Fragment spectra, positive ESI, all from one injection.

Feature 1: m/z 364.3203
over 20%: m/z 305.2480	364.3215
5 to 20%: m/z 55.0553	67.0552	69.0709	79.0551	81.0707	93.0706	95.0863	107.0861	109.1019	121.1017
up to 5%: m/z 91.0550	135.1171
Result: C23H42NO2+; most likely C23H42NO2 as [M]+. No structure assigned. Likely class: Organonitrogen compounds. (p = 0.86).
Assigned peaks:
- 364.3215 C23H42NO2+ (precursor)
- 305.2480 C20H33O2+
- 135.1171 C10H15+
- 121.1017 C9H13+
- 109.1019 C8H13+
- 107.0861 C8H11+
- 95.0863 C7H11+
- 93.0706 C7H9+
- 91.0550 C7H7+
- 81.0707 C6H9+
- 79.0551 C6H7+
- 69.0709 C5H9+
- 67.0552 C5H7+
- 55.0553 C4H7+

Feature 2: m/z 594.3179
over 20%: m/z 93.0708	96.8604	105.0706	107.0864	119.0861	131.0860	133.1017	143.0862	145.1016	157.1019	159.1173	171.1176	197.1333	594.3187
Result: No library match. No formula scored well. By mass alone: 171.1176 C13H15+, 159.1173 C12H15+, 157.1019 C12H13+, 145.1016 C11H13+, 143.0862 C11H11+, 133.1017 C10H13+, 131.0860 C10H11+, 119.0861 C9H11+, 107.0864 C8H11+, 105.0706 C8H9+, 93.0708 C7H9+.

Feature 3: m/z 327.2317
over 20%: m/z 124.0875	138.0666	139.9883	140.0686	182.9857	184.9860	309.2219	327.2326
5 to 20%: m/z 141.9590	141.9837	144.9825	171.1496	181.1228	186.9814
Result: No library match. No formula scored well. Mass differences fit H2O to 309.2219. By mass alone: 124.0875 C6H10N3+.

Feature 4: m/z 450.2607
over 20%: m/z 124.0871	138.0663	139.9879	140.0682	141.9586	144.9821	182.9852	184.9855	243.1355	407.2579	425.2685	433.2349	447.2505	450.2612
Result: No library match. No formula scored well. Mass differences fit NH3 to 433.2349, HNCO to 407.2579. By mass alone: 138.0663 C6H8N3O+, 124.0871 C6H10N3+.

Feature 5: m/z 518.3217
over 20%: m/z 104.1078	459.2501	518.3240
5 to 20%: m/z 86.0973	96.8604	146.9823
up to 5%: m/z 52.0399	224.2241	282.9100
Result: Likely the lipid LPC 16:0 (C24H50NO7P, [M+Na]+). (p = 0.72).
Assigned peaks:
- 518.3240 C24H50NNaO7P+ (precursor)
- 459.2501 C21H41NaO7P+
- 146.9823 C2H5NaO4P+
- 104.1078 C5H14NO+
- 86.0973 C5H12N+

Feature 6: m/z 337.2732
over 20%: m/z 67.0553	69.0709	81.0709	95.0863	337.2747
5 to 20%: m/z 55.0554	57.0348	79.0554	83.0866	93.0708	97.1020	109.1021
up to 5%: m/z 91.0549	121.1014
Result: Tentatively the lipid MG 18:2 (C21H38O4, [M+H-H2O]+). (p = 0.70).
Assigned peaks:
- 337.2747 C21H37O3+ (precursor)
- 121.1014 C9H13+
- 109.1021 C8H13+
- 97.1020 C7H13+
- 95.0863 C7H11+
- 93.0708 C7H9+
- 91.0549 C7H7+
- 83.0866 C6H11+
- 81.0709 C6H9+
- 79.0554 C6H7+
- 69.0709 C5H9+
- 67.0553 C5H7+
- 57.0348 C3H5O+
- 55.0554 C4H7+

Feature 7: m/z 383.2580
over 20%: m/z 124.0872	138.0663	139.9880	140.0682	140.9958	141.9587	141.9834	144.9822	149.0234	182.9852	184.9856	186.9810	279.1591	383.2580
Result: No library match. No formula scored well. By mass alone: 138.0663 C6H8N3O+, 124.0872 C6H10N3+.

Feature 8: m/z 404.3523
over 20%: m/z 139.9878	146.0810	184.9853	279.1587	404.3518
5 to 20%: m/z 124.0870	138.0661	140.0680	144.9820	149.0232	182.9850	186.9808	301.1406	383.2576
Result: Ion formula C26H46NO2+; adduct and structure open. A better scan would help confirm this. Much of the strong signal is not assigned to this ion.

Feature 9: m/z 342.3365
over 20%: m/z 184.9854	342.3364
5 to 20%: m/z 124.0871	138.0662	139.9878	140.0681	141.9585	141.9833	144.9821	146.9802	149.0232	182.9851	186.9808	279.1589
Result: Ion formula C21H44NO2+; adduct and structure open. A better scan would help confirm this.

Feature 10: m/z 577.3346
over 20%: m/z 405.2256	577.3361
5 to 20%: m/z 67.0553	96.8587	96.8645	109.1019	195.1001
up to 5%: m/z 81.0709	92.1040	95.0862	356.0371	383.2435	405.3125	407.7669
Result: Best ion formula, uncertain: C30H50NaO9+. (p = 0.86).
Assigned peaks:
- 577.3361 C30H50NaO9+ (precursor)
- 405.2256 C21H34NaO6+
- 195.1001 C9H16NaO3+
- 109.1019 C8H13+
- 95.0862 C7H11+
- 81.0709 C6H9+
- 67.0553 C5H7+

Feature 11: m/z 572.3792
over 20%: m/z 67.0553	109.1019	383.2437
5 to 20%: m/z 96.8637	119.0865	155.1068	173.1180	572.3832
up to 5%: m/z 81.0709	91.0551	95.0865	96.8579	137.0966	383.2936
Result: Best ion formula, uncertain: C30H54NO9+.
Assigned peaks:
- 572.3832 C30H54NO9+ (precursor)
- 383.2437 C21H35O6+
- 173.1180 C9H17O3+
- 155.1068 C9H15O2+
- 119.0865 C9H11+
- 109.1019 C8H13+
- 81.0709 C6H9+
- 67.0553 C5H7+

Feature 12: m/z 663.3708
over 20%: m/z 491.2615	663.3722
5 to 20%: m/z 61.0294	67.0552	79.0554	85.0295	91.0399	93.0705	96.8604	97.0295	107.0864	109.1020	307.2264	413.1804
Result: Best ion formula, uncertain: C34H56NaO11+. This spectrum alone may not be enough to confirm it. (p = 0.51).
Assigned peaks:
- 663.3722 C34H56NaO11+ (precursor)
- 491.2615 C25H40NaO8+
- 413.1804 C18H30NaO9+
- 307.2264 C17H32NaO3+
- 109.1020 C8H13+
- 107.0864 C8H11+
- 97.0295 C5H5O2+
- 93.0705 C7H9+
- 91.0399 C3H7O3+
- 85.0295 C4H5O2+
- 79.0554 C6H7+
- 67.0552 C5H7+
- 61.0294 C2H5O2+

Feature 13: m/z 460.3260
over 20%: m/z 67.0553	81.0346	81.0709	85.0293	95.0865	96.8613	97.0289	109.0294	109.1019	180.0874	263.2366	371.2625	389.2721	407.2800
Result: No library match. No formula scored well. By mass alone: 109.1019 C8H13+, 109.0294 C6H5O2+, 97.0289 C5H5O2+, 95.0865 C7H11+, 85.0293 C4H5O2+, 81.0709 C6H9+, 81.0346 C5H5O+, 67.0553 C5H7+.

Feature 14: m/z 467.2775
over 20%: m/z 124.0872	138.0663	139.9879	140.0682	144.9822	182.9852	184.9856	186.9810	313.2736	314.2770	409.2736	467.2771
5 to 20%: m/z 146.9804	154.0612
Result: Best ion formula, uncertain: C27H40NaO5+.

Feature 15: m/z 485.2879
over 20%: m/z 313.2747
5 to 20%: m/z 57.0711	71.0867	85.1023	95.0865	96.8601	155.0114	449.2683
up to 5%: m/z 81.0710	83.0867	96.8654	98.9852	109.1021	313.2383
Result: Tentatively the lipid LPG 16:0 (C22H45O9P, [M+H]+). (p = 0.67).
Assigned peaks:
- 449.2683 C22H42O7P+
- 313.2747 C19H37O3+
- 155.0114 C3H8O5P+
- 95.0865 C7H11+
- 85.1023 C6H13+
- 81.0710 C6H9+
- 71.0867 C5H11+
- 57.0711 C4H9+

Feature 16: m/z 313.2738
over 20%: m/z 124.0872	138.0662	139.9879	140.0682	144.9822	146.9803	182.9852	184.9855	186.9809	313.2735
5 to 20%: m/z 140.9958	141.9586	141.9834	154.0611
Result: Ion formula C19H37O3+; adduct and structure open. A better scan would help confirm this. Much of the strong signal is not assigned to this ion.

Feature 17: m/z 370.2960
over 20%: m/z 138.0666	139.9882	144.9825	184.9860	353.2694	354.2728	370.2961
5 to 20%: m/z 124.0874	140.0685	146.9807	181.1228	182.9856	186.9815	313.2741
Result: Best ion formula, uncertain: C21H40NO4+.

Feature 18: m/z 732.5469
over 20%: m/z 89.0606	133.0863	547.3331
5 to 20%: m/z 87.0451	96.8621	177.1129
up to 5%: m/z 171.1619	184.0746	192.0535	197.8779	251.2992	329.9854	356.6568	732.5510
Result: Tentatively CCCCCCCCCCCCOCCOCCOCCOCCOCCOCCOCCOCCOCCOCCOCCOCCO or a related isomer (C36H74O13, [M+NH4]+). Likely class: Organooxygen compounds. (p = 0.57).
Chance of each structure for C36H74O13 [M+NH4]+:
- CCCCCCCCCCCCOCCOCCOCCOCCOCCOCCOCCOCCOCCOCCOCCOCCO, p=0.57
- CCCCCCCCCCCCC(O)COCCOCCOCCOCCOCCOCCOCCOCCOCCOCCOCCO, p=0.03
- none of these, p=0.40
Assigned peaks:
- 732.5510 C36H78NO13+ (precursor)
- 547.3331 C24H51O13+
- 177.1129 C8H17O4+
- 133.0863 C6H13O3+
- 89.0606 C4H9O2+
- 87.0451 C4H7O2+

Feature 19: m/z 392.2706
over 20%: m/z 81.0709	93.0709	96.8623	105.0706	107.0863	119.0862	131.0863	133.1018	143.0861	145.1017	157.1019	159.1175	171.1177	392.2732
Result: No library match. Formula candidates: C25H34N3O+, score 0.88. Top candidate: [M+H]+ of C25H33N3O. Under C25H34N3O+: main product ions: 171.1177 C13H15+, 159.1175 C12H15+, 157.1019 C12H13+, 145.1017 C11H13+, 143.0861 C11H11+, 133.1018 C10H13+, 131.0863 C10H11+, 119.0862 C9H11+, 107.0863 C8H11+, 105.0706 C8H9+, 93.0709 C7H9+, 81.0709 C6H9+.

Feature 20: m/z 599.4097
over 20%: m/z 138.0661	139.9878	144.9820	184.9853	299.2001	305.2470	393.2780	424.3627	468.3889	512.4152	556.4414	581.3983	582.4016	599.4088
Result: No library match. No formula scored well. By mass alone: 138.0661 C6H8N3O+.

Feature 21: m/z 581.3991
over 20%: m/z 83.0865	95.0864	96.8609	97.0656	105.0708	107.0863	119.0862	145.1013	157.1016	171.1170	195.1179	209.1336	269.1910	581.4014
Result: Best ion formula, uncertain: C40H53O3+. (p = 0.59).
Assigned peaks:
- 581.4014 C40H53O3+ (precursor)
- 269.1910 C19H25O+
- 209.1336 C16H17+
- 195.1179 C15H15+
- 171.1170 C13H15+
- 157.1016 C12H13+
- 145.1013 C11H13+
- 119.0862 C9H11+
- 107.0863 C8H11+
- 105.0708 C8H9+
- 97.0656 C6H9O+
- 95.0864 C7H11+
- 83.0865 C6H11+

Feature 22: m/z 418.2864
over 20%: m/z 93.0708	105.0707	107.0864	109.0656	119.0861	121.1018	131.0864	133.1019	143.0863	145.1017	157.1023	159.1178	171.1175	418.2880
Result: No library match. Formula candidates: C27H36N3O+, score 0.19. By mass alone: 171.1175 C13H15+, 159.1178 C12H15+, 157.1023 C12H13+, 145.1017 C11H13+, 143.0863 C11H11+, 133.1019 C10H13+, 131.0864 C10H11+, 121.1018 C9H13+, 119.0861 C9H11+, 109.0656 C7H9O+, 107.0864 C8H11+, 105.0707 C8H9+, 93.0708 C7H9+.

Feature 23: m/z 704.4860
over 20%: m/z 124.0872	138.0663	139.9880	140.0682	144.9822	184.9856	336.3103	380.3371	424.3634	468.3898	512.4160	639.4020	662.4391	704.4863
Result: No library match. No formula scored well. By mass alone: 138.0663 C6H8N3O+, 124.0872 C6H10N3+.

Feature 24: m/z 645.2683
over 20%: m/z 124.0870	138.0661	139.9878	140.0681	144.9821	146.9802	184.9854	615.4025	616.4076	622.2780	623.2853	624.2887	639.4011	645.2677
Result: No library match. No formula scored well. By mass alone: 138.0661 C6H8N3O+, 124.0870 C6H10N3+.

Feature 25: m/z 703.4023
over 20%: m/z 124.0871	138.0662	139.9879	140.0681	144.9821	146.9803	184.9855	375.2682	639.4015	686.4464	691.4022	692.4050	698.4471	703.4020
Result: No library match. No formula scored well. By mass alone: 138.0662 C6H8N3O+, 124.0871 C6H10N3+.

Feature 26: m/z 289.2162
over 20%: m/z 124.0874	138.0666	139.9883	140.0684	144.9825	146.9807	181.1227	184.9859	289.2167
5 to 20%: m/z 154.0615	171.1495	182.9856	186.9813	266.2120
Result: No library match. No formula scored well.

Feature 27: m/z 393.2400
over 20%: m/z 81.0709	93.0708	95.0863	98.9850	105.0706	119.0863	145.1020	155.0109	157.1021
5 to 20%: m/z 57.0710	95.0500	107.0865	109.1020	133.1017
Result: Best ion formula, uncertain: C19H38O6P+. This spectrum alone may not be enough to confirm it. (p = 0.55).
Chance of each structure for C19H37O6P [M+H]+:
- CPA(16:0/0:0), CCCCCCCCCCCCCCCC(=O)OCC1COP(=O)(O)O1, p=0.24
- none of these, p=0.76
Assigned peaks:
- 157.1021 C12H13+
- 155.0109 C3H8O5P+
- 145.1020 C11H13+
- 133.1017 C10H13+
- 119.0863 C9H11+
- 109.1020 C8H13+
- 107.0865 C8H11+
- 105.0706 C8H9+
- 98.9850 H4O4P+
- 95.0863 C7H11+
- 95.0500 C6H7O+
- 93.0708 C7H9+
- 81.0709 C6H9+
- 57.0710 C4H9+

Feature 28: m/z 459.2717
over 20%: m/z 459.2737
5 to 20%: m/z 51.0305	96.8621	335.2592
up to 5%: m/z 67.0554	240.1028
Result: Best ion formula, uncertain: C25H40NaO6+. This ion alone may not settle the call.

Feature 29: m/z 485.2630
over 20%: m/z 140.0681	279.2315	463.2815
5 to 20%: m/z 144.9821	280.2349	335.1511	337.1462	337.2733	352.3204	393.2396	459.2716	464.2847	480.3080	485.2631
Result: Tentatively CCCCCC=CCC=CCCCCCCCC(=O)OCC(O)COP(=O)(O)OCC or a related isomer (C23H43O7P, [M+Na]+). Likely class: Glycerophospholipids. This ion alone may not settle the call. (p = 0.55).
Assigned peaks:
- 485.2631 C23H43NaO7P+ (precursor)
- 393.2396 C17H39NaO6P+
- 337.2733 C19H38NaO3+
- 279.2315 C16H32NaO2+
